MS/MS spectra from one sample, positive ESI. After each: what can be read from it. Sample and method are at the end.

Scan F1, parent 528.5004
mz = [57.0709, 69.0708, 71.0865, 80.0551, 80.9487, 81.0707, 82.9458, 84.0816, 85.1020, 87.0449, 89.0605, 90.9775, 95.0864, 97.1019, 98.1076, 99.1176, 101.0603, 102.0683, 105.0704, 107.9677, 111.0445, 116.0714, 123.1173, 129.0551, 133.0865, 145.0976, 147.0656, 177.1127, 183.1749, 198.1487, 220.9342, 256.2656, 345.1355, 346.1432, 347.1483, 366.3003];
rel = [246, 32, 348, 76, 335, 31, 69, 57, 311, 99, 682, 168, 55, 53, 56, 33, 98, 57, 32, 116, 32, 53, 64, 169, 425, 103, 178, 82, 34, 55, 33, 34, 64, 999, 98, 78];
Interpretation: Ion formula C32H66NO4+; adduct and structure open. Another ion of the same compound would help confirm this. Estimated probability 0.92. Observed at 347 s.
Assigned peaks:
147.0656 C6H11O4+
129.0551 C6H9O3+
101.0603 C5H9O2+
97.1019 C7H13+
95.0864 C7H11+
87.0449 C4H7O2+
85.1020 C6H13+
71.0865 C5H11+
57.0709 C4H9+

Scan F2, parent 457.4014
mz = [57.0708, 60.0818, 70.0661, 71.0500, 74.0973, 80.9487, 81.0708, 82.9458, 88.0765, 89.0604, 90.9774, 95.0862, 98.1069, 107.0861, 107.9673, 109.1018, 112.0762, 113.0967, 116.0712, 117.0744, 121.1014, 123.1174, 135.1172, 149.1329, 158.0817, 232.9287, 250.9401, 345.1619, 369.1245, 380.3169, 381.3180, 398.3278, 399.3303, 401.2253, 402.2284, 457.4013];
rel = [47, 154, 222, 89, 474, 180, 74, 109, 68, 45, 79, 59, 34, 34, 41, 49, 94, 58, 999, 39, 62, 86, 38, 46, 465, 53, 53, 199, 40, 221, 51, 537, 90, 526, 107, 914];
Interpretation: Mass differences fit C3H9N to 398.3278. Low-mass fragments fit 121.1014 C9H13+, 116.0712 C5H10NO2+, 113.0967 C7H13O+, 112.0762 C6H10NO+, 95.0862 C7H11+, 88.0765 C4H10NO+, 81.0708 C6H9+, 74.0973 C4H12N+, 71.0500 C4H7O+, 70.0661 C4H8N+, 60.0818 C3H10N+. Often a marker: 70.0661 (proline immonium); isomers are possible. Observed at 348 s.

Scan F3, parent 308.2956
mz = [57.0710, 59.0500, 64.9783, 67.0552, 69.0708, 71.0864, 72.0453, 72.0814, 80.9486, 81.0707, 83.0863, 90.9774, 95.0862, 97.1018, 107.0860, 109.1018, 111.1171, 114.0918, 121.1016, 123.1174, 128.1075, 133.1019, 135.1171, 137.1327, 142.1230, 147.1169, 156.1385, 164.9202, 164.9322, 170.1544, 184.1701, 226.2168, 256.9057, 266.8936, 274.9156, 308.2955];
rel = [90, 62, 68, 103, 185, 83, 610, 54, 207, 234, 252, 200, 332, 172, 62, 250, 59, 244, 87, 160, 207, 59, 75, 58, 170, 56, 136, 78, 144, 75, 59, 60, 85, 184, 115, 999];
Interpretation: Tentatively the lipid FA 18:2 amide of dimethylamine (C20H37NO, [M+H]+). Estimated probability 0.55. Observed at 349 s.
Assigned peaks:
308.2955 C20H38NO+ (precursor)
226.2168 C14H28NO+
184.1701 C11H22NO+
170.1544 C10H20NO+
156.1385 C9H18NO+
147.1169 C11H15+
142.1230 C8H16NO+
137.1327 C10H17+
135.1171 C10H15+
133.1019 C10H13+
128.1075 C7H14NO+
121.1016 C9H13+
114.0918 C6H12NO+
111.1171 C8H15+
109.1018 C8H13+
107.0860 C8H11+
97.1018 C7H13+
95.0862 C7H11+
83.0863 C6H11+
81.0707 C6H9+
72.0814 C4H10N+
72.0453 C3H6NO+
71.0864 C5H11+
69.0708 C5H9+
67.0552 C5H7+
59.0500 C3H7O+
57.0710 C4H9+

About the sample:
Organism: Mus musculus
Acquired on: Q Exactive Plus
Sample: strain: Neuro-2a; treatment: untreated control; dose: 0; material: cells
Title: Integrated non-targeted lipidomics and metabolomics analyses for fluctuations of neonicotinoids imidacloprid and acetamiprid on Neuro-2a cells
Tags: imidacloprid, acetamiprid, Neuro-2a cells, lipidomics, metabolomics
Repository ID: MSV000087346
